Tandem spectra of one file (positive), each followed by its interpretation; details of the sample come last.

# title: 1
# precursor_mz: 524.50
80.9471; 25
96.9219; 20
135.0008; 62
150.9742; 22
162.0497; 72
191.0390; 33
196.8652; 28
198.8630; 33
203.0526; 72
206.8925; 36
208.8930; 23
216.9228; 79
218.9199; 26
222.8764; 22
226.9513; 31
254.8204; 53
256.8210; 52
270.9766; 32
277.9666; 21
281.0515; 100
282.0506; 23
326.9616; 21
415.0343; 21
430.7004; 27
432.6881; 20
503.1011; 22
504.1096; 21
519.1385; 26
Reads as siloxane background ion. This scan alone may not settle the call. Confidence 0.93. It comes off at 116 s.

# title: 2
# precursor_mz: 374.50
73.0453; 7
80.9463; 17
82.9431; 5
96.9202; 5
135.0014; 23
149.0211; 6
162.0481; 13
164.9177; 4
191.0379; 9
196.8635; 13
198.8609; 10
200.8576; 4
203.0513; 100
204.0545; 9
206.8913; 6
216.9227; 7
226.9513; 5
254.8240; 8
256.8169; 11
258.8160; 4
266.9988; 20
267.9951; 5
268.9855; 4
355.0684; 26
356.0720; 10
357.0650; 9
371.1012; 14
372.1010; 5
Reads as siloxane background ion. This scan alone may not settle the call. Confidence 0.93. It comes off at 116 s.

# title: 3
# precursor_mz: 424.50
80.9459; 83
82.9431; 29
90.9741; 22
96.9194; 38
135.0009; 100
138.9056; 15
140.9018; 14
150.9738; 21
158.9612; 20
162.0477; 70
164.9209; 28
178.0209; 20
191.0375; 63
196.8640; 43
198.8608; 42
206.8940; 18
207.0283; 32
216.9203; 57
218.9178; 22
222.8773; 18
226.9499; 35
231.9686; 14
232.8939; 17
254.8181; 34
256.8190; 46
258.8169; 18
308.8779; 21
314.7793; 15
Reads as siloxane background ion. This scan alone may not settle the call. Confidence 0.93. It comes off at 116 s.

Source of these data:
Source: Homo sapiens
MS platform: TripleTOF 5600+
Method: SWATH positive mode
Clinical group: NASH with hepatocellular carcinoma
Material: serum
Data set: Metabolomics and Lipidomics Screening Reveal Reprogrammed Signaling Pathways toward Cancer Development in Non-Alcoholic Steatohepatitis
Tags: NASH, HCC, Cancer, Metabolomics
Repository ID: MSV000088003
